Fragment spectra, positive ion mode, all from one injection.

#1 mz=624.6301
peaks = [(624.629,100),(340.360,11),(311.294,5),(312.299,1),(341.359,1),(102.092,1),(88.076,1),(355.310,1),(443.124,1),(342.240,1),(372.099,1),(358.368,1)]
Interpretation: Composition C40H82NO3+; not identified further. A better scan would help confirm this. Eluted at 626 s.

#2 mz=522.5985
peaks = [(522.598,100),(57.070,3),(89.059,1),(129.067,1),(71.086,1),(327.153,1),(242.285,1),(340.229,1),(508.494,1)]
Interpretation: Composition C36H76N+; not identified further. Eluted at 626 s.

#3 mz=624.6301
peaks = [(624.629,100,"C40H82NO3+ precursor"),(340.358,10,"C22H46NO+"),(311.295,10,"C20H39O2+"),(341.364,3),(88.076,1,"C4H10NO+"),(312.295,1),(606.618,1,"C40H80NO2+ (loss of H2O)"),(405.299,1),(196.999,1),(67.053,1,"C5H7+"),(296.330,1,"C20H42N+"),(226.179,1,"C13H24NO2+"),(221.173,1),(608.563,1)]
Interpretation: Tentatively 2-[2-hydroxyethyl(octadecyl)amino]ethyl octadecanoate, CCCCCCCCCCCCCCCCCCN(CCO)CCOC(=O)CCCCCCCCCCCCCCCCC or a related isomer (C40H81NO3, [M+H]+). Estimated probability 0.68. Eluted at 627 s.
Ranked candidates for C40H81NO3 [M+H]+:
2-[2-hydroxyethyl(octadecyl)amino]ethyl octadecanoate, CCCCCCCCCCCCCCCCCCN(CCO)CCOC(=O)CCCCCCCCCCCCCCCCC (0.68)
not listed (0.32)

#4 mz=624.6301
peaks = [(340.358,100,"C22H46NO+"),(311.295,76,"C20H39O2+"),(341.361,33),(312.298,32),(624.628,15,"C40H82NO3+ precursor"),(88.076,14,"C4H10NO+"),(57.070,11,"C4H9+"),(358.368,9,"C22H48NO2+"),(102.091,8,"C5H12NO+"),(71.086,5,"C5H11+"),(83.086,4),(359.371,4),(70.065,3),(342.364,3)]
Interpretation: Likely 2-[2-hydroxyethyl(octadecyl)amino]ethyl octadecanoate, CCCCCCCCCCCCCCCCCCN(CCO)CCOC(=O)CCCCCCCCCCCCCCCCC or a close isomer (C40H81NO3, [M+H]+). Estimated probability 0.71. Eluted at 627 s.
Ranked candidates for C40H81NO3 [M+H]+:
2-[2-hydroxyethyl(octadecyl)amino]ethyl octadecanoate, CCCCCCCCCCCCCCCCCCN(CCO)CCOC(=O)CCCCCCCCCCCCCCCCC (0.71)
not listed (0.29)

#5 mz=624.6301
peaks = [(57.070,100,"C4H9+"),(88.076,87,"C4H10NO+"),(70.065,70,"C4H8N+"),(102.091,56,"C5H12NO+"),(311.294,56,"C20H39O2+"),(340.359,46,"C22H46NO+"),(71.086,40,"C5H11+"),(69.070,22,"C5H9+"),(312.298,20),(341.361,13),(85.101,13,"C6H13+"),(55.054,9,"C4H7+"),(81.070,9,"C6H9+"),(86.061,8,"C4H8NO+")]
Interpretation: Likely formula C40H81NO3 ([M+H]+, ion C40H82NO3+). Estimated probability 0.70. Eluted at 627 s.
Ranked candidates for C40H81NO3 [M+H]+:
2-[2-hydroxyethyl(octadecyl)amino]ethyl octadecanoate, CCCCCCCCCCCCCCCCCCN(CCO)CCOC(=O)CCCCCCCCCCCCCCCCC (0.48)
not listed (0.52)

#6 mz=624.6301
peaks = [(624.630,100,"C40H82NO3+ precursor"),(311.295,11,"C20H39O2+"),(340.357,9,"C22H46NO+"),(358.372,3),(85.102,2,"C6H13+"),(312.297,1),(102.090,1,"C5H12NO+"),(607.611,1),(89.079,1),(88.075,1),(261.256,1),(98.070,1),(71.085,1,"C5H11+"),(341.355,1)]
Interpretation: Tentatively 2-[2-hydroxyethyl(octadecyl)amino]ethyl octadecanoate, CCCCCCCCCCCCCCCCCCN(CCO)CCOC(=O)CCCCCCCCCCCCCCCCC or a related isomer (C40H81NO3, [M+H]+). Estimated probability 0.69. Eluted at 629 s.
Ranked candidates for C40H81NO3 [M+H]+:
2-[2-hydroxyethyl(octadecyl)amino]ethyl octadecanoate, CCCCCCCCCCCCCCCCCCN(CCO)CCOC(=O)CCCCCCCCCCCCCCCCC (0.69)
not listed (0.31)

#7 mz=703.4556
peaks = [(703.458,100,"C42H64NaO7+ precursor"),(119.086,71,"C9H11+"),(569.382,32),(85.029,24,"C4H5O2+"),(107.011,20,"C4H4NaO2+"),(99.046,19),(153.105,18),(120.088,18),(69.030,18),(86.030,18),(103.054,16,"C8H7+"),(135.080,14,"C9H11O+"),(419.183,14,"C24H28NaO5+"),(109.100,14,"C8H13+")]
Interpretation: Tentative composition C42H64NaO7+. Estimated probability 0.58. Eluted at 632 s.

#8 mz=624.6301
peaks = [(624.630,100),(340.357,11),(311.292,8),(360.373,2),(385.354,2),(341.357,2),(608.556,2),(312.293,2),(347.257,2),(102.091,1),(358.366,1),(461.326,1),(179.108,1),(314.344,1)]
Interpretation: Composition C40H82NO3+; not identified further. A better scan would help confirm this. Eluted at 632 s.

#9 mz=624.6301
peaks = [(340.358,100,"C22H46NO+"),(311.294,62,"C20H39O2+"),(341.360,37),(312.298,19),(88.076,11,"C4H10NO+"),(624.626,8,"C40H82NO3+ precursor"),(358.367,7,"C22H48NO2+"),(57.071,6,"C4H9+"),(71.085,5,"C5H11+"),(342.366,5),(102.090,5),(429.255,3),(56.049,3),(95.087,2)]
Interpretation: Likely 2-[2-hydroxyethyl(octadecyl)amino]ethyl octadecanoate, CCCCCCCCCCCCCCCCCCN(CCO)CCOC(=O)CCCCCCCCCCCCCCCCC or a close isomer (C40H81NO3, [M+H]+). Class: Fatty Acyls. Estimated probability 0.71. Eluted at 632 s.
Ranked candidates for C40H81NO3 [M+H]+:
2-[2-hydroxyethyl(octadecyl)amino]ethyl octadecanoate, CCCCCCCCCCCCCCCCCCN(CCO)CCOC(=O)CCCCCCCCCCCCCCCCC (0.71)
not listed (0.29)

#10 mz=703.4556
peaks = [(703.455,100,"C42H64NaO7+ precursor"),(569.380,3,"C33H54NaO6+"),(279.092,3),(119.085,2,"C9H11+"),(419.180,2),(95.086,1,"C7H11+"),(264.130,1),(105.068,1),(434.332,1),(69.033,1,"C4H5O+"),(83.051,1),(307.149,1,"C24H19+")]
Interpretation: Likely formula C42H64O7 ([M+Na]+, ion C42H64NaO7+). A better scan would help confirm this. Estimated probability 0.78. Eluted at 633 s.
Ranked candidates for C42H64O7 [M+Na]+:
CCCCCCCCCCCCCCCCCC(=O)OCC(O)C1OC(c2ccc(C)c(C)c2)OC2COC(c3ccc(C)c(C)c3)OC21 (0.35)
not listed (0.65)

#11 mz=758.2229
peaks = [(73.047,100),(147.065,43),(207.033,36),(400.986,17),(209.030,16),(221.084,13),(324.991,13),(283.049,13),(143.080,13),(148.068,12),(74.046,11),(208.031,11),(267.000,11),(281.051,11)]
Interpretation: Likely siloxane background ion. Estimated probability 0.95. Eluted at 634 s.

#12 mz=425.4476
peaks = [(425.448,100,"C27H57N2O+ precursor"),(186.221,16,"C12H28N+"),(214.253,14,"C14H32N+"),(71.086,5,"C5H11+"),(57.071,4,"C4H9+"),(85.101,4,"C6H13+"),(187.223,3),(215.257,2),(158.189,2,"C10H24N+"),(216.259,1),(242.284,1)]
Interpretation: Likely 1-dodecyl-3-tetradecylurea, CCCCCCCCCCCCCCNC(=O)NCCCCCCCCCCCC or a close isomer (C27H56N2O, [M+H]+). Class: Organic carbonic acids and derivatives. Estimated probability 0.74. Eluted at 637 s.
Ranked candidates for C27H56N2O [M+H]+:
1-dodecyl-3-tetradecylurea, CCCCCCCCCCCCCCNC(=O)NCCCCCCCCCCCC (0.74)
not listed (0.26)

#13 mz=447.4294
peaks = [(57.071,100,"C4H9+"),(69.070,67,"C5H9+"),(55.055,36,"C4H7+"),(374.377,21,"C26H48N+ (loss of CH8NNaO)"),(71.086,21,"C5H11+"),(268.301,19,"C18H38N+"),(97.101,17,"C7H13+"),(109.063,14,"C5H10NaO+"),(158.192,13),(149.063,9),(85.102,5,"C6H13+"),(321.233,4),(95.083,3),(283.105,3)]
Interpretation: Tentatively 1-dodecyl-3-tetradecylurea, CCCCCCCCCCCCCCNC(=O)NCCCCCCCCCCCC or a related isomer (C27H56N2O, [M+Na]+). Class: Organic carbonic acids and derivatives. This ion alone may not settle the call. Estimated probability 0.70. Eluted at 640 s.

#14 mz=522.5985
peaks = [(522.597,100,"C36H76N+ precursor"),(71.086,57,"C5H11+"),(57.070,35,"C4H9+"),(270.317,7,"C18H40N+"),(109.100,7),(56.058,6),(85.102,4),(95.086,4),(58.065,4,"C3H8N+"),(242.281,4),(109.077,4),(215.259,3),(283.048,3),(271.320,2)]
Interpretation: Tentatively N,N-Didodecyl-1-dodecanamine, CCCCCCCCCCCCN(CCCCCCCCCCCC)CCCCCCCCCCCC or a related isomer (C36H75N, [M+H]+). Class: Organonitrogen compounds. A better scan would help confirm this. Estimated probability 0.57. Eluted at 645 s.
Ranked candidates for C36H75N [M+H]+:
N,N-Didodecyl-1-dodecanamine, CCCCCCCCCCCCN(CCCCCCCCCCCC)CCCCCCCCCCCC (0.57)
N,N-dimethyltetratriacontan-1-amine, CCCCCCCCCCCCCCCCCCCCCCCCCCCCCCCCCCN(C)C (0.26)
not listed (0.17)

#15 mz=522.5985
peaks = [(522.597,100,"C36H76N+ precursor"),(214.252,4,"C14H32N+"),(284.293,2),(57.070,2,"C4H9+"),(71.086,2,"C5H11+"),(311.275,1),(268.301,1,"C18H38N+"),(270.314,1),(248.175,1),(242.280,1),(172.136,1),(271.321,1)]
Interpretation: Likely formula C36H75N ([M+H]+, ion C36H76N+). Estimated probability 0.74. Eluted at 647 s.
Ranked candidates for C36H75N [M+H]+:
N,N-Didodecyl-1-dodecanamine, CCCCCCCCCCCCN(CCCCCCCCCCCC)CCCCCCCCCCCC (0.30)
N,N-diheptyldocosan-1-amine, CCCCCCCCCCCCCCCCCCCCCCN(CCCCCCC)CCCCCCC (0.05)
not listed (0.65)

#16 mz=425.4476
peaks = [(425.446,100,"C27H57N2O+ precursor"),(130.159,44,"C8H20N+"),(57.070,16,"C4H9+"),(214.253,14,"C14H32N+"),(156.139,13,"C9H18NO+"),(186.221,11,"C12H28N+"),(131.164,5),(186.186,5,"C11H24NO+"),(215.257,4),(72.090,4),(85.100,3,"C6H13+"),(58.073,3),(71.084,2),(187.223,2)]
Interpretation: Tentatively 1-dodecyl-3-tetradecylurea, CCCCCCCCCCCCCCNC(=O)NCCCCCCCCCCCC or a related isomer (C27H56N2O, [M+H]+). A better scan would help confirm this. Estimated probability 0.69. Eluted at 649 s.
Ranked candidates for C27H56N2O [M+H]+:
1-dodecyl-3-tetradecylurea, CCCCCCCCCCCCCCNC(=O)NCCCCCCCCCCCC (0.69)
not listed (0.31)

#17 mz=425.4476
peaks = [(57.070,100,"C4H9+"),(74.096,19,"C4H12N+"),(71.085,13,"C5H11+"),(130.158,10,"C8H20N+"),(96.090,8),(69.070,6,"C5H9+"),(58.073,6),(132.080,6),(62.990,4),(124.074,4),(161.107,4),(158.190,4)]
Interpretation: Tentative composition C27H57N2O+. Estimated probability 0.62. Eluted at 649 s.

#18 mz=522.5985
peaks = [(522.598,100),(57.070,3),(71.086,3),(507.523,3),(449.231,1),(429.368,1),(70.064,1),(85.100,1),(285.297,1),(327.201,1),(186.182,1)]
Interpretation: Composition C36H76N+; not identified further. Eluted at 649 s.

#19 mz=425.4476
peaks = [(57.070,100,"C4H9+"),(130.159,27,"C8H20N+"),(71.086,23,"C5H11+"),(85.100,10,"C6H13+"),(74.097,7,"C4H12N+"),(58.073,6),(83.086,5,"C6H11+"),(214.252,5,"C14H32N+"),(95.085,4),(73.046,3),(69.070,3),(75.100,2)]
Interpretation: Tentatively 1-dodecyl-3-tetradecylurea, CCCCCCCCCCCCCCNC(=O)NCCCCCCCCCCCC or a related isomer (C27H56N2O, [M+H]+). Estimated probability 0.59. Eluted at 650 s.
Ranked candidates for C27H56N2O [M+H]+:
1-dodecyl-3-tetradecylurea, CCCCCCCCCCCCCCNC(=O)NCCCCCCCCCCCC (0.59)
not listed (0.41)

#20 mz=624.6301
peaks = [(624.628,100,"C40H82NO3+ precursor"),(340.357,9,"C22H46NO+"),(311.296,7),(341.359,4),(74.097,3,"C4H12N+"),(57.071,2,"C4H9+"),(88.076,2,"C4H10NO+"),(341.240,2),(609.568,1),(312.299,1),(311.243,1),(265.273,1)]
Interpretation: Composition C40H82NO3+; not identified further. A better scan would help confirm this. Estimated probability 0.97. Eluted at 651 s.
Ranked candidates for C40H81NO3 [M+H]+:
2-[2-hydroxyethyl(octadecyl)amino]ethyl octadecanoate, CCCCCCCCCCCCCCCCCCN(CCO)CCOC(=O)CCCCCCCCCCCCCCCCC (0.21)
not listed (0.79)

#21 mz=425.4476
peaks = [(57.071,100,"C4H9+"),(71.086,32,"C5H11+"),(85.101,27,"C6H13+"),(95.084,6),(81.071,5),(214.251,4),(58.074,4),(73.045,4),(170.071,4),(170.151,3),(57.034,3),(229.225,3)]
Interpretation: Tentatively 1-dodecyl-3-tetradecylurea, CCCCCCCCCCCCCCNC(=O)NCCCCCCCCCCCC or a related isomer (C27H56N2O, [M+H]+). Estimated probability 0.61. Eluted at 653 s.
Ranked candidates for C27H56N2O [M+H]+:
1-dodecyl-3-tetradecylurea, CCCCCCCCCCCCCCNC(=O)NCCCCCCCCCCCC (0.61)
not listed (0.39)

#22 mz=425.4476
peaks = [(425.446,100,"C27H57N2O+ precursor"),(186.222,25,"C12H28N+"),(214.253,14,"C14H32N+"),(57.070,11,"C4H9+"),(71.087,10),(215.255,8),(191.139,4),(187.223,4),(186.186,3),(72.089,3),(73.028,3),(85.100,2,"C6H13+"),(130.157,2),(269.225,2)]
Interpretation: Tentatively 1-dodecyl-3-tetradecylurea, CCCCCCCCCCCCCCNC(=O)NCCCCCCCCCCCC or a related isomer (C27H56N2O, [M+H]+). A better scan would help confirm this. Estimated probability 0.56. Eluted at 653 s.
Ranked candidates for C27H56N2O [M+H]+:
1-dodecyl-3-tetradecylurea, CCCCCCCCCCCCCCNC(=O)NCCCCCCCCCCCC (0.56)
not listed (0.44)

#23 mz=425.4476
peaks = [(57.070,100,"C4H9+"),(85.101,30,"C6H13+"),(71.086,14,"C5H11+"),(86.105,8),(176.150,6),(169.142,5),(58.074,4),(226.212,3)]
Interpretation: Tentatively 1-dodecyl-3-tetradecylurea, CCCCCCCCCCCCCCNC(=O)NCCCCCCCCCCCC or a related isomer (C27H56N2O, [M+H]+). Estimated probability 0.60. Eluted at 654 s.
Ranked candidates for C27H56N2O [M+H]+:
1-dodecyl-3-tetradecylurea, CCCCCCCCCCCCCCNC(=O)NCCCCCCCCCCCC (0.60)
not listed (0.40)

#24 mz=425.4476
peaks = [(57.070,100,"C4H9+"),(71.085,22,"C5H11+"),(117.069,12),(103.054,12),(230.192,11),(143.074,10)]
Interpretation: Tentative composition C27H57N2O+. Estimated probability 0.73. Eluted at 654 s.
Ranked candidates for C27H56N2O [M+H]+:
1,1-di(tridecyl)urea, CCCCCCCCCCCCCN(CCCCCCCCCCCCC)C(N)=O (0.11)
not listed (0.89)

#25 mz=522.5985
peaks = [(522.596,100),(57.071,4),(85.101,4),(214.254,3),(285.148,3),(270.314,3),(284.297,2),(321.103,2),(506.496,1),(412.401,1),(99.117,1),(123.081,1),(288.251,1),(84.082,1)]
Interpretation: Composition C36H76N+; not identified further. Eluted at 655 s.

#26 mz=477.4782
peaks = [(266.284,100,"C18H36N+"),(477.476,55,"C31H61N2O+ precursor"),(186.221,50,"C12H28N+"),(267.288,21),(109.101,13,"C8H13+"),(95.085,10,"C7H11+"),(83.084,6),(184.206,6,"C12H26N+"),(81.069,5,"C6H9+"),(156.138,4,"C9H18NO+"),(57.070,4,"C4H9+"),(268.294,4),(199.088,3),(238.248,3)]
Interpretation: Likely formula C31H60N2O ([M+H]+, ion C31H61N2O+). Estimated probability 0.88. Eluted at 655 s.
Ranked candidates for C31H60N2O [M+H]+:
CCCCCC=CCC=CCCCCCCCCNC(=O)NCCCCCCCCCCCC (in silico) (0.19)
not listed (0.81)

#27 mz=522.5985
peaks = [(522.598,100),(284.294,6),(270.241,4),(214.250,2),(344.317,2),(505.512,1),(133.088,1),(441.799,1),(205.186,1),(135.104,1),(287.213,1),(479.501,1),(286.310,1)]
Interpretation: Tentative composition C36H76N+. Eluted at 656 s.

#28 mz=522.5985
peaks = [(57.071,100,"C4H9+"),(71.086,38,"C5H11+"),(58.073,16),(69.070,14,"C5H9+"),(70.073,11),(212.198,11),(95.087,10),(296.328,10),(55.054,9,"C4H7+"),(107.083,8),(72.091,7),(68.060,5),(109.103,4),(97.100,4)]
Interpretation: Composition C36H76N+; not identified further. A better scan would help confirm this. Estimated probability 0.96. Eluted at 656 s.

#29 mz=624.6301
peaks = [(624.628,100,"C40H82NO3+ precursor"),(340.358,16,"C22H46NO+"),(311.294,7,"C20H39O2+"),(328.234,2),(102.091,2,"C5H12NO+"),(341.248,2),(309.219,2),(515.454,1),(183.211,1,"C13H27+"),(553.928,1),(531.452,1),(515.319,1)]
Interpretation: Composition C40H82NO3+; not identified further. A better scan would help confirm this. Estimated probability 0.97. Eluted at 657 s.
Ranked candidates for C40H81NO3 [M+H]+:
2-[2-hydroxyethyl(octadecyl)amino]ethyl octadecanoate, CCCCCCCCCCCCCCCCCCN(CCO)CCOC(=O)CCCCCCCCCCCCCCCCC (0.43)
not listed (0.57)

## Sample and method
Organism or sample type: Tunicata
MS platform: 6545 Q-TOF LC/MS
Preparation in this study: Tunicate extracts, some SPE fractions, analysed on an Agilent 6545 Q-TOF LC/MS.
Method: Agilent 6545 Q-TOF LC/MS
Material: tunicate
Dataset: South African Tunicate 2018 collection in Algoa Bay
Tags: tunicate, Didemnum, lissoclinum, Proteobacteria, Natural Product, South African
